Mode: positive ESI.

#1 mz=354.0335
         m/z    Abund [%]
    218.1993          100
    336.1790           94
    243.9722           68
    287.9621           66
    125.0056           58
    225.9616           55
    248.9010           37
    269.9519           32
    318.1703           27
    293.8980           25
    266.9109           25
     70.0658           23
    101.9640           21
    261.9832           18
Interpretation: Probably not a sample metabolite as such: iron adduct ion, FeC13H18N2O4S+. tR 55 s.

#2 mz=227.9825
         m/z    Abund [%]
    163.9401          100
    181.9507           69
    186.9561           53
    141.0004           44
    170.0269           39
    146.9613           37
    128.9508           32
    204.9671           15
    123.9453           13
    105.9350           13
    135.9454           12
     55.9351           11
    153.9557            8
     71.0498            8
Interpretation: Likely inorganic or metal-containing ion. tR 39 s.

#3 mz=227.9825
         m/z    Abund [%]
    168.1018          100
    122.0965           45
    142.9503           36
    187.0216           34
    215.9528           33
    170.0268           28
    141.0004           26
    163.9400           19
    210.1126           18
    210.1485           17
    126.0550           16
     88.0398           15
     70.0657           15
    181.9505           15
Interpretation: Likely inorganic or metal-containing ion. A better scan would help confirm this. tR 55 s.

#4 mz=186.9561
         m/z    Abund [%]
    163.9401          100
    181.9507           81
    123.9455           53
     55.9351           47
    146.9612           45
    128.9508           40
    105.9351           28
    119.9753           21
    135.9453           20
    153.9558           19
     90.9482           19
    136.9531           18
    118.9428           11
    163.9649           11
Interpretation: Likely inorganic or metal-containing ion. tR 44 s.

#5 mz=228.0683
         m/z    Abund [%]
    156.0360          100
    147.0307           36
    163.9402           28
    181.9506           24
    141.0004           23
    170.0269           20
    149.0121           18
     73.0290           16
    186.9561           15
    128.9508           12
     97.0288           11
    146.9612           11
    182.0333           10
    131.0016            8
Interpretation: Tentative composition C10H14NO3S+. The call may need more than this one scan. tR 51 s.

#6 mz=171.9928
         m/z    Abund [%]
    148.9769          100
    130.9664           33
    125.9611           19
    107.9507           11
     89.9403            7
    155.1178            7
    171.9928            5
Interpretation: Likely inorganic or metal-containing ion. tR 45 s.

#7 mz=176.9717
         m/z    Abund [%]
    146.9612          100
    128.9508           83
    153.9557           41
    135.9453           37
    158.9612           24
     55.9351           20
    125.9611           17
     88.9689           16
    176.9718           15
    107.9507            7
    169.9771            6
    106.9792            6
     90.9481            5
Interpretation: Likely inorganic or metal-containing ion. tR 48 s.

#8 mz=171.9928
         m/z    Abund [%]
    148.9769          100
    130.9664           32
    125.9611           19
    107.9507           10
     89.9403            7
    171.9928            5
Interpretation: Likely inorganic or metal-containing ion. tR 40 s.

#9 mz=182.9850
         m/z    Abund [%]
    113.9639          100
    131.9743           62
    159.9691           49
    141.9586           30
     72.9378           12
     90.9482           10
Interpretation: Likely inorganic or metal-containing ion. tR 40 s.

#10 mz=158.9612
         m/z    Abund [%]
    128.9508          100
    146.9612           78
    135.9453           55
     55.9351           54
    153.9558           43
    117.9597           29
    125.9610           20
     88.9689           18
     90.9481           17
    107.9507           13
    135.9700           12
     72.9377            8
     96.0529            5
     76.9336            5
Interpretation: Likely inorganic or metal-containing ion. tR 43 s.

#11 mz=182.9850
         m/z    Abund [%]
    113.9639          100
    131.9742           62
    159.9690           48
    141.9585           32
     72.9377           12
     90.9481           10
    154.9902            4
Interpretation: Likely inorganic or metal-containing ion. tR 47 s.

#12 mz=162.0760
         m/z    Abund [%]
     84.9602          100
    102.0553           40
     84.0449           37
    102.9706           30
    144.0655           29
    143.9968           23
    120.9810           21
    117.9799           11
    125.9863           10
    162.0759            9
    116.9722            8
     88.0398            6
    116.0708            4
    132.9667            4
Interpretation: Tentative composition C6H12NO4+. Much of the strong signal is not assigned to this ion. tR 42 s.

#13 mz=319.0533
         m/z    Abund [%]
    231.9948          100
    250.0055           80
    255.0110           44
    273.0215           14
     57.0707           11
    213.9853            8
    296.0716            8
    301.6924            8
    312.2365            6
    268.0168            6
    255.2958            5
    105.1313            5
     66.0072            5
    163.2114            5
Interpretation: Likely inorganic or metal-containing ion. A better scan would help confirm this. tR 43 s.

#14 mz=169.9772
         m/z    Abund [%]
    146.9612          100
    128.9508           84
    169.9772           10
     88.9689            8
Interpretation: Likely inorganic or metal-containing ion. tR 57 s.

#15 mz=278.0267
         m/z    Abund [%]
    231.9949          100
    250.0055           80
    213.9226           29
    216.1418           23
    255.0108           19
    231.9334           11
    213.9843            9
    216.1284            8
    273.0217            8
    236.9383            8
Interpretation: Likely metal adduct ion. tR 44 s.

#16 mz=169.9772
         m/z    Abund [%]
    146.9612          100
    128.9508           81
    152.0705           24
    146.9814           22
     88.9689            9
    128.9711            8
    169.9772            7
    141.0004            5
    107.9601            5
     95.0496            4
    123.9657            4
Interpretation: Likely inorganic or metal-containing ion. tR 42 s.

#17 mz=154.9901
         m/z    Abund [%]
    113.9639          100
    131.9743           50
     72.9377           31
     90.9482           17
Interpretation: Likely inorganic or metal-containing ion. tR 42 s.

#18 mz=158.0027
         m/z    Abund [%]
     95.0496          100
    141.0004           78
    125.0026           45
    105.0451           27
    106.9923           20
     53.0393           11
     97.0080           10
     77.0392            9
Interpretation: Unassigned. tR 45 s.

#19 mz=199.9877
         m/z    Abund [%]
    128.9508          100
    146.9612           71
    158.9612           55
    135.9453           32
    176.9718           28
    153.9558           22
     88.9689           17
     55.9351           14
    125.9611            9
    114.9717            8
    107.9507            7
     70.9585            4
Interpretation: Likely inorganic or metal-containing ion. tR 55 s.

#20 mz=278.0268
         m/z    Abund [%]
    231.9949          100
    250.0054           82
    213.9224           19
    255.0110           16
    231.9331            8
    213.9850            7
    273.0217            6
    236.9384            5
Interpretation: Likely metal adduct ion. tR 50 s.

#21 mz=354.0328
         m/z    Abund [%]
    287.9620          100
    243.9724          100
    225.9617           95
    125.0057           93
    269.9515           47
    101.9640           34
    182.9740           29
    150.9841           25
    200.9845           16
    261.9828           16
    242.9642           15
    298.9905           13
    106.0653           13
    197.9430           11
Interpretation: Likely inorganic or metal-containing ion. tR 40 s.

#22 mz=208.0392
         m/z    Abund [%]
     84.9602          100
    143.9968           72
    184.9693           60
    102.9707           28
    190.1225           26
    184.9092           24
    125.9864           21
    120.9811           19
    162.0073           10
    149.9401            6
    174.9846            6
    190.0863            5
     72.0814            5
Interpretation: Probably not a sample metabolite as such: calcium adduct ion, CaC7H10N3O2+. tR 45 s.

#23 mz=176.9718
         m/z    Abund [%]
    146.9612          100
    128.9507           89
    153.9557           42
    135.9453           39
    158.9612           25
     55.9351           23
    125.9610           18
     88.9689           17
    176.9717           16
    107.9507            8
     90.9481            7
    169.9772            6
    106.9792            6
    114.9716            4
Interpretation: Likely inorganic or metal-containing ion. tR 41 s.

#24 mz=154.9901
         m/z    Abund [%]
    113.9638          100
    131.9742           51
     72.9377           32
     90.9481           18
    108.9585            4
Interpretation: Likely inorganic or metal-containing ion. tR 52 s.

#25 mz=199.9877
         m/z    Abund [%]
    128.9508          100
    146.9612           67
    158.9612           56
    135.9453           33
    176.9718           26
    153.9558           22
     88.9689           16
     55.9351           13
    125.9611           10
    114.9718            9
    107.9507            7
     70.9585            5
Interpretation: Likely inorganic or metal-containing ion. tR 42 s.

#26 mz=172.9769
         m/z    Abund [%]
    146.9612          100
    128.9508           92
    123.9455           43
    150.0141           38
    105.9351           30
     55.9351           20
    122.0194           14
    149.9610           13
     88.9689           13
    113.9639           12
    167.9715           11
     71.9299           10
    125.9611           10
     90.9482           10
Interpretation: Likely inorganic or metal-containing ion. tR 57 s.

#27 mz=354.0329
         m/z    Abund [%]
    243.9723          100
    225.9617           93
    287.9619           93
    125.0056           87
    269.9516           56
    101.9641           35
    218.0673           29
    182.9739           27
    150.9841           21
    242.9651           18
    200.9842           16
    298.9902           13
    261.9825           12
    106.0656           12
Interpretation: Likely inorganic or metal-containing ion. tR 46 s.

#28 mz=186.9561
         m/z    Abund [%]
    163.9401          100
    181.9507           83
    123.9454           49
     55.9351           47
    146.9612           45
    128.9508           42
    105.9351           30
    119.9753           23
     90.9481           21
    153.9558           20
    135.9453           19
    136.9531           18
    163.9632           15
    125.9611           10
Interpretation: Likely inorganic or metal-containing ion. tR 51 s.

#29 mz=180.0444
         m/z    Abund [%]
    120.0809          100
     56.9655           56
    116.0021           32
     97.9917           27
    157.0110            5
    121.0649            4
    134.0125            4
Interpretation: Probably not a sample metabolite as such: calcium adduct ion, CaC6H10N3O+. tR 58 s.

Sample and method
Study organism: Synechococcus and Environmental
Acquired on: Q-Exactive HF
Preparation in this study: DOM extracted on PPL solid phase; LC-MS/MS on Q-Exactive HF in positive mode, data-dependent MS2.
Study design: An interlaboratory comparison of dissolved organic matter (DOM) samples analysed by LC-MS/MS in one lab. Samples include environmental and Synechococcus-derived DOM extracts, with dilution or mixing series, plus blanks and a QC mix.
Method: Q-Exactive HF, positive mode, MS2
Dataset: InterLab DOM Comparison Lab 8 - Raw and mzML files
